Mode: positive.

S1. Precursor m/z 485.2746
Mz 213.1638 Int 0.798 [C16H21+], Mz 171.1170 Int 0.524 [C13H15+], Mz 147.1169 Int 0.803 [C11H15+], Mz 133.1013 Int 1.000 [C10H13+], Mz 131.0856 Int 0.592 [C10H11+]
Mz 121.1012 Int 0.716 [C9H13+], Mz 119.0857 Int 0.553 [C9H11+], Mz 105.0700 Int 0.597 [C8H9+], Mz 93.0699 Int 0.491 [C7H9+], Mz 91.0543 Int 0.660 [C7H7+]
Tentatively the lipid MGMG 16:4 (C25H40O9, [M+H]+). tR 558 s.

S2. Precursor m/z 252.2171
Mz 234.1480 Int 0.100, Mz 234.1123 Int 0.209, Mz 207.1593 Int 0.612 [C10H23O4+ (loss of C2H7N)], Mz 206.1172 Int 0.141, Mz 192.1007 Int 0.091
Mz 174.0548 Int 0.090, Mz 131.1068 Int 1.000 [C7H15O2+ (loss of C5H15NO2)], Mz 118.0944 Int 0.253, Mz 117.0912 Int 0.319 [C6H13O2+ (loss of C6H17NO2)], Mz 101.0598 Int 0.200 [C5H9O2+ (loss of C7H21NO2)]
Likely formula C12H26O4 ([M+NH4]+, ion C12H30NO4+). Likely class: Organooxygen compounds. tR 283 s.

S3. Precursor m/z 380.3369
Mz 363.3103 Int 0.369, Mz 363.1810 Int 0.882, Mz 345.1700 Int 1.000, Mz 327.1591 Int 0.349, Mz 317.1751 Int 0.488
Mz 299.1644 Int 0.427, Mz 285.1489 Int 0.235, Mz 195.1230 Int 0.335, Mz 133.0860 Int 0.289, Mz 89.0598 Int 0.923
Composition C20H46NO5+; not identified further. Much of the strong signal is not assigned to this ion. tR 479 s.

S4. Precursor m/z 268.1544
Mz 251.1646 Int 0.661, Mz 251.1285 Int 0.967 [C14H19O4+ (loss of NH3)], Mz 250.1512 Int 0.659, Mz 233.1534 Int 1.000, Mz 233.1176 Int 0.607 [C14H17O3+ (loss of H2O + NH3)]
Mz 215.1436 Int 0.413, Mz 205.1224 Int 0.725 [C13H17O2+ (loss of CH5NO2)], Mz 191.1070 Int 0.703 [C12H15O2+ (loss of C2H7NO2)], Mz 86.0352 Int 0.490, Mz 81.0703 Int 0.417 [C6H9+ (loss of C8H13NO4)]
Ion formula probably C14H22NO4+. tR 464 s.

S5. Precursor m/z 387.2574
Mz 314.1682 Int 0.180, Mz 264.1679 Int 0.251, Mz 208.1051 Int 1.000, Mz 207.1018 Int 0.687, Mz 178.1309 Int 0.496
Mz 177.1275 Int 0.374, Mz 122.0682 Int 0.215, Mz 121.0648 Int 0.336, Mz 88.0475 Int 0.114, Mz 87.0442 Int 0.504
Composition C20H36NO6+; not identified further. The selected precursor is its M+1 isotope peak. tR 535 s.

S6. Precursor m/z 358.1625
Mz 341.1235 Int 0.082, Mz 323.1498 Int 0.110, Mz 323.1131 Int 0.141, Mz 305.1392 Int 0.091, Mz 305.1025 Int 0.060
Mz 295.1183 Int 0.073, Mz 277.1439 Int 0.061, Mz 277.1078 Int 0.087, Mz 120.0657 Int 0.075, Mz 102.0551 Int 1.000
By mass alone: 120.0657 C4H10NO3+, 102.0551 C4H8NO2+. Tentative formulas, best first: C18H25NNaO5+, score 0.11. tR 280 s.

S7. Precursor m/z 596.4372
Mz 490.3741 Int 0.176 [C26H52NO7+ (loss of C4H10O3)], Mz 446.3481 Int 0.681 [C24H48NO6+ (loss of C6H14O4)], Mz 402.3218 Int 1.000 [C22H44NO5+ (loss of C8H18O5)], Mz 358.2955 Int 0.382 [C20H40NO4+], Mz 239.1490 Int 0.199 [C10H23O6+]
Mz 135.1169 Int 0.574 [C10H15+], Mz 133.0860 Int 0.316 [C6H13O3+], Mz 121.1013 Int 0.153 [C9H13+], Mz 107.0855 Int 0.160 [C8H11+], Mz 89.0598 Int 0.464 [C4H9O2+]
Likely formula C30H61NO10 ([M+H]+, ion C30H62NO10+). tR 591 s.

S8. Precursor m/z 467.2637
Mz 305.2115 Int 0.447 [C19H29O3+ (loss of C6H10O5)], Mz 133.1013 Int 0.599 [C10H13+], Mz 105.0700 Int 0.631 [C8H9+], Mz 97.0285 Int 0.561 [C5H5O2+], Mz 93.0700 Int 0.549 [C7H9+]
Mz 91.0543 Int 1.000 [C7H7+], Mz 91.0391 Int 0.425 [C3H7O3+], Mz 85.0286 Int 0.646 [C4H5O2+], Mz 81.0701 Int 0.404 [C6H9+], Mz 79.0545 Int 0.551 [C6H7+]
Probably MGMG 16:4, C25H40O9, as [M+H-H2O]+. tR 557 s.

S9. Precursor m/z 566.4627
Mz 566.4630 Int 1.000 [C30H64NO8+ precursor], Mz 548.4525 Int 0.040 [C30H62NO7+ (loss of H2O)], Mz 504.4255 Int 0.051 [C28H58NO6+ (loss of C2H6O2)], Mz 460.3998 Int 0.047 [C26H54NO5+ (loss of C4H10O3)], Mz 416.3737 Int 0.271 [C24H50NO4+ (loss of C6H14O4)]
Mz 372.3475 Int 0.099 [C22H46NO3+ (loss of C8H18O5)], Mz 328.3212 Int 0.242 [C20H42NO2+], Mz 284.2949 Int 0.201 [C18H38NO+], Mz 114.0915 Int 0.027 [C6H12NO+], Mz 89.0597 Int 0.029
Ion formula probably C30H64NO8+. tR 576 s.
Chance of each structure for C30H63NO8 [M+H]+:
- CCCCCCCCCCCCCCN(CCOCCOCCOCCO)CCOCCOCCOCCO (in silico) (22%)
- none of these (78%)

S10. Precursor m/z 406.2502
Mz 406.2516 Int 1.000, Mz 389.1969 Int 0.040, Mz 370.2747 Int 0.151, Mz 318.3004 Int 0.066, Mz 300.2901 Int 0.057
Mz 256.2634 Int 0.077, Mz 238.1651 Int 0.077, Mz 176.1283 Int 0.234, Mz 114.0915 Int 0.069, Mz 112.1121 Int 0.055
Neutral losses: HCl to 370.2747. By mass alone: 114.0915 C6H12NO+, 112.1121 C7H14N+. tR 498 s.

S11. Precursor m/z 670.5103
Mz 670.5106 Int 1.000 [C34H72NO11+ precursor], Mz 564.4480 Int 0.190 [C30H62NO8+ (loss of C4H10O3)], Mz 344.3163 Int 0.682 [C20H42NO3+], Mz 300.2903 Int 0.092 [C18H38NO2+], Mz 238.2530 Int 0.057 [C16H32N+]
Mz 190.1440 Int 0.043 [C9H20NO3+], Mz 114.0913 Int 0.046 [C6H12NO+], Mz 99.0443 Int 0.046 [C5H7O2+], Mz 89.0599 Int 0.054 [C4H9O2+], Mz 86.0966 Int 0.052 [C5H12N+]
Likely formula C34H71NO11 ([M+H]+, ion C34H72NO11+). tR 530 s.
Chance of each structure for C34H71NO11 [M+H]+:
- CCCCCCCCCCCCN(CCOCCOCCO)CCOCCOCCOCCOCCOCCOCCOCCO (in silico) (19%)
- none of these (81%)

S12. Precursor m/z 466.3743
Mz 466.3746 Int 1.000 [C24H52NO7+ precursor], Mz 418.3532 Int 0.092 [C23H48NO5+ (loss of CH4O2)], Mz 386.2954 Int 0.032, Mz 256.2643 Int 0.032 [C16H34NO+], Mz 242.2481 Int 0.193 [C15H32NO+]
Mz 145.1017 Int 0.028 [C11H13+], Mz 100.0760 Int 0.028 [C5H10NO+], Mz 89.0599 Int 0.056, Mz 88.0759 Int 0.087 [C4H10NO+], Mz 86.0602 Int 0.035 [C4H8NO+]
Ion formula probably C24H52NO7+. tR 530 s.

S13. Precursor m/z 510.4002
Mz 510.4004 Int 1.000 [C26H56NO8+ precursor], Mz 492.3905 Int 0.042 [C26H54NO7+ (loss of H2O)], Mz 448.3645 Int 0.040 [C24H50NO6+ (loss of C2H6O2)], Mz 404.3374 Int 0.161 [C22H46NO5+ (loss of C4H10O3)], Mz 385.2927 Int 0.099
Mz 316.2850 Int 0.378 [C18H38NO3+ (loss of C8H18O5)], Mz 272.2587 Int 0.179 [C16H34NO2+], Mz 228.2325 Int 0.220 [C14H30NO+], Mz 184.2063 Int 0.029 [C12H26N+], Mz 89.0598 Int 0.029 [C4H9O2+]
Likely formula C26H55NO8 ([M+H]+, ion C26H56NO8+). This scan alone may not settle the call. tR 458 s.
Chance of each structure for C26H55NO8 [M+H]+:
- CCCCCCCCCCN(CCOCCOCCOCCO)CCOCCOCCOCCO (31%)
- none of these (69%)

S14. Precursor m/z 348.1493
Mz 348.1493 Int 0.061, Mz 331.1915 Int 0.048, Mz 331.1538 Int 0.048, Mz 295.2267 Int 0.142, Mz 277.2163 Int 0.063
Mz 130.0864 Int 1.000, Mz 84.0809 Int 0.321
By mass alone: 130.0864 C6H12NO2+, 84.0809 C5H10N+. Commonly read as 84.0809 (lysine or pipecolate immonium), though other structures fit. tR 504 s.

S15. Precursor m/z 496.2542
Mz 461.2256 Int 0.623, Mz 443.2038 Int 0.403, Mz 415.2168 Int 0.315, Mz 390.2841 Int 0.419, Mz 346.2591 Int 1.000
Mz 302.2331 Int 0.819 [C16H32NO4+ (loss of C9H6O5)], Mz 159.1167 Int 0.318 [C12H15+], Mz 135.0806 Int 0.397 [C9H11O+], Mz 109.0649 Int 0.370 [C7H9O+], Mz 107.0857 Int 0.372 [C8H11+]
Ion formula probably C25H38NO9+. tR 446 s.

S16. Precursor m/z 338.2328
Mz 321.2076 Int 1.000, Mz 321.1703 Int 0.558, Mz 303.1968 Int 0.598, Mz 293.2105 Int 0.458 [C18H29O3+ (loss of CH3NO)], Mz 285.1852 Int 0.569 [C19H25O2+ (loss of 2 H2O + NH3)]
Mz 275.2015 Int 0.456 [C18H27O2+ (loss of CH5NO2)], Mz 257.1902 Int 0.334 [C18H25O+ (loss of CH7NO3)], Mz 135.1169 Int 0.636 [C10H15+], Mz 123.1169 Int 0.341 [C9H15+], Mz 95.0856 Int 0.390 [C7H11+]
Likely formula C19H28O4 ([M+NH4]+, ion C19H32NO4+). tR 569 s.

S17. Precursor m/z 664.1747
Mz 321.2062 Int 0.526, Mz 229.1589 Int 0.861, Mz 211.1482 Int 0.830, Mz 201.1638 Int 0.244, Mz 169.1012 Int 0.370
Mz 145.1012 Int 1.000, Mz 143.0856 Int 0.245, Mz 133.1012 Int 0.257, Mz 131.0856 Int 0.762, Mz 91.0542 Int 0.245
By mass alone: 169.1012 C13H13+, 145.1012 C11H13+, 143.0856 C11H11+, 133.1012 C10H13+, 131.0856 C10H11+, 91.0542 C7H7+. Commonly read as 91.0542 (benzyl or tropylium), though other structures fit. tR 588 s.

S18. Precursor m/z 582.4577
Mz 582.4580 Int 1.000 [C30H64NO9+ precursor], Mz 476.3951 Int 0.191 [C26H54NO6+ (loss of C4H10O3)], Mz 344.3162 Int 0.497 [C20H42NO3+], Mz 300.2899 Int 0.119 [C18H38NO2+], Mz 256.2637 Int 0.081 [C16H34NO+]
Mz 240.2686 Int 0.032 [C16H34N+], Mz 190.1438 Int 0.029 [C9H20NO3+], Mz 114.0914 Int 0.036 [C6H12NO+], Mz 89.0598 Int 0.031 [C4H9O2+], Mz 86.0965 Int 0.032 [C5H12N+]
Likely formula C30H63NO9 ([M+H]+, ion C30H64NO9+). tR 529 s.
Chance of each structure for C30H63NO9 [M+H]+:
- CCCCCCCCCCCCN(CCOCCOCCO)CCOCCOCCOCCOCCOCCO (in silico) (22%)
- none of these (78%)

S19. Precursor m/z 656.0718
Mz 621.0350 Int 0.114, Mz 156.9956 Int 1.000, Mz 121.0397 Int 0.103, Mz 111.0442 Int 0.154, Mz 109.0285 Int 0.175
Neutral losses: H2O + NH3 to 621.0350. By mass alone: 111.0442 C6H7O2+, 109.0285 C6H5O2+. tR 542 s.

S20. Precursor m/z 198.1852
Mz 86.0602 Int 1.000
By mass alone: 86.0602 C4H8NO+. Tentative formulas, best first: C12H24NO+, score 0.87. If right, neutral C12H23NO, [M+H]+. tR 585 s.

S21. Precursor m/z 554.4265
Mz 554.4268 Int 1.000 [C28H60NO9+ precursor], Mz 462.3795 Int 0.043 [C25H52NO6+ (loss of C3H8O3)], Mz 429.3192 Int 0.166, Mz 418.3522 Int 0.037 [C23H48NO5+ (loss of C5H12O4)], Mz 374.3268 Int 0.109 [C21H44NO4+ (loss of C7H16O5)]
Mz 330.3006 Int 0.050 [C19H40NO3+], Mz 286.2744 Int 0.071 [C17H36NO2+], Mz 226.2529 Int 0.036 [C15H32N+], Mz 132.1021 Int 0.037 [C6H14NO2+], Mz 89.0598 Int 0.076 [C4H9O2+]
Likely formula C28H59NO9 ([M+H]+, ion C28H60NO9+). This scan alone may not settle the call. tR 529 s.
Chance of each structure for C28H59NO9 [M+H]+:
- CCCCCCCCCCN(CCOCCOCCOCCO)CCOCCOCCOCCOCCO (in silico) (15%)
- none of these (85%)

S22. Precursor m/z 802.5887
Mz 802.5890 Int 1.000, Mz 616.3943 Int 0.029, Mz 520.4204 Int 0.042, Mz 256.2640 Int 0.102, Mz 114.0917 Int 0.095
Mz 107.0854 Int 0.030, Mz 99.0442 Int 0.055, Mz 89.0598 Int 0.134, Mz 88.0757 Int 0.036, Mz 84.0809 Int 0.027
By mass alone: 114.0917 C6H12NO+, 107.0854 C8H11+, 99.0442 C5H7O2+, 89.0598 C4H9O2+, 88.0757 C4H10NO+, 84.0809 C5H10N+. Commonly read as 89.0598 (polyethylene glycol unit), 84.0809 (lysine or pipecolate immonium), though other structures fit. tR 523 s.

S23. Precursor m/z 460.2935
Mz 363.3107 Int 1.000 [C20H43O5+ (loss of H3NO3S)], Mz 257.2478 Int 0.058 [C16H33O2+], Mz 195.1228 Int 0.383 [C8H19O5+], Mz 177.1122 Int 0.100 [C8H17O4+], Mz 151.0965 Int 0.051 [C6H15O4+]
Mz 133.0860 Int 0.393 [C6H13O3+], Mz 107.0704 Int 0.050 [C4H11O3+], Mz 89.0598 Int 0.868 [C4H9O2+], Mz 85.1013 Int 0.123 [C6H13+]
Likely CCCCCCCCCCCCOCCOCCOCCOCCOS(=O)(=O)O or a close isomer (C20H42O8S, [M+NH4]+). Likely class: Organic sulfuric acids and derivatives. tR 450 s.
Chance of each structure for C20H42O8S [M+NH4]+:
- CCCCCCCCCCCCOCCOCCOCCOCCOS(=O)(=O)O (75%)
- none of these (25%)

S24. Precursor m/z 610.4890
Mz 610.4893 Int 1.000 [C32H68NO9+ precursor], Mz 460.3998 Int 0.222 [C26H54NO5+ (loss of C6H14O4)], Mz 416.3737 Int 0.319 [C24H50NO4+ (loss of C8H18O5)], Mz 372.3473 Int 0.062 [C22H46NO3+], Mz 328.3212 Int 0.090 [C20H42NO2+]
Mz 284.2950 Int 0.075 [C18H38NO+], Mz 268.3001 Int 0.037 [C18H38N+], Mz 266.2841 Int 0.032 [C18H36N+], Mz 114.0914 Int 0.037 [C6H12NO+], Mz 89.0598 Int 0.038
Ion formula probably C32H68NO9+. tR 576 s.
Chance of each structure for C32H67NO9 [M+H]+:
- CCCCCCCCCCCCCCN(CCOCCOCCOCCO)CCOCCOCCOCCOCCO (in silico) (14%)
- none of these (86%)

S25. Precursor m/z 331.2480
Mz 295.2275 Int 0.386 [C18H31O3+ (loss of 2 H2O)], Mz 277.2165 Int 0.306 [C18H29O2+ (loss of 3 H2O)], Mz 271.2423 Int 1.000, Mz 215.1796 Int 0.395 [C16H23+ (loss of C2H12O5)], Mz 175.1482 Int 0.283 [C13H19+ (loss of C5H16O5)]
Mz 173.1327 Int 0.289 [C13H17+ (loss of C5H18O5)], Mz 163.1483 Int 0.778 [C12H19+ (loss of C6H16O5)], Mz 121.1014 Int 0.292 [C9H13+], Mz 109.1013 Int 0.383 [C8H13+], Mz 95.0856 Int 0.387 [C7H11+]
Likely formula C18H34O5 ([M+H]+, ion C18H35O5+). tR 555 s.

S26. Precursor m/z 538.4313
Mz 538.4318 Int 1.000 [C28H60NO8+ precursor], Mz 494.4062 Int 0.022 [C26H56NO7+ (loss of C2H4O)], Mz 476.3948 Int 0.014 [C26H54NO6+ (loss of C2H6O2)], Mz 274.2740 Int 0.016 [C16H36NO2+], Mz 256.2637 Int 0.107 [C16H34NO+]
Mz 132.1020 Int 0.124 [C6H14NO2+], Mz 114.0915 Int 0.036 [C6H12NO+], Mz 99.0440 Int 0.016 [C5H7O2+], Mz 89.0598 Int 0.034, Mz 88.0758 Int 0.037 [C4H10NO+]
Ion formula probably C28H60NO8+. tR 516 s.

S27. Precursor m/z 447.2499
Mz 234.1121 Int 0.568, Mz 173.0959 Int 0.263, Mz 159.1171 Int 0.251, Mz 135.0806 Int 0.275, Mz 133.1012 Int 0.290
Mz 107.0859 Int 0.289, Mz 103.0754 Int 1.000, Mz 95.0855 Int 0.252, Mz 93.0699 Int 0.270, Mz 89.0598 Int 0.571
By mass alone: 159.1171 C12H15+, 135.0806 C9H11O+, 133.1012 C10H13+, 107.0859 C8H11+, 103.0754 C5H11O2+, 95.0855 C7H11+, 93.0699 C7H9+, 89.0598 C4H9O2+. Commonly read as 89.0598 (polyethylene glycol unit), though other structures fit. Tentative formulas, best first: C24H35N2O6+, score 0.17. tR 448 s.

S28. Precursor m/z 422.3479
Mz 422.3479 Int 1.000 [C22H48NO6+ precursor], Mz 387.2125 Int 0.045, Mz 374.3269 Int 0.098 [C21H44NO4+ (loss of CH4O2)], Mz 242.2481 Int 0.253 [C15H32NO+ (loss of C7H16O5)], Mz 184.1697 Int 0.042 [C11H22NO+]
Mz 148.1121 Int 0.120 [C10H14N+], Mz 104.0707 Int 0.034 [C4H10NO2+], Mz 89.0598 Int 0.050, Mz 88.0758 Int 0.094 [C4H10NO+], Mz 86.0603 Int 0.037 [C4H8NO+]
Ion formula probably C22H48NO6+. tR 527 s.

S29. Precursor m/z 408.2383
Mz 391.1753 Int 0.337, Mz 373.2021 Int 0.314 [C22H29O5+ (loss of H2O + NH3)], Mz 373.1638 Int 0.353, Mz 355.1913 Int 0.205 [C22H27O4+ (loss of 2 H2O + NH3)], Mz 345.1697 Int 0.222 [C20H25O5+ (loss of C2H9NO)]
Mz 223.1324 Int 0.477 [C13H19O3+ (loss of C9H15NO3)], Mz 209.1172 Int 0.988 [C12H17O3+ (loss of C10H17NO3)], Mz 135.0805 Int 1.000 [C9H11O+], Mz 97.0649 Int 0.274 [C6H9O+], Mz 87.0443 Int 0.224 [C4H7O2+]
Likely formula C22H30O6 ([M+NH4]+, ion C22H34NO6+). This scan alone may not settle the call. tR 470 s.

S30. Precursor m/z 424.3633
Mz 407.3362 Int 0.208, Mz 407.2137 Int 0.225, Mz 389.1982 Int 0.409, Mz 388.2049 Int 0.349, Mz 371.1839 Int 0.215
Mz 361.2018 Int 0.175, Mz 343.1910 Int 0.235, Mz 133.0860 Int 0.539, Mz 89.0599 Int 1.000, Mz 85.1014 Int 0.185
Tentatively Laureth-5, CCCCCCCCCCCCOCCOCCOCCOCCOCCO or a related isomer (C22H46O6, [M+NH4]+). tR 484 s.

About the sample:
Source given for the study: environmental samples
Acquired on: Q Exactive
Study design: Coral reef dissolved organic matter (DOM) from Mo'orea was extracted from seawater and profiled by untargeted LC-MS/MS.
Method: Q Exactive LC-MS/MS, PPL extract
Material: seawater DOM (PPL extract)
Setting: coral reef, Mo'orea
Project: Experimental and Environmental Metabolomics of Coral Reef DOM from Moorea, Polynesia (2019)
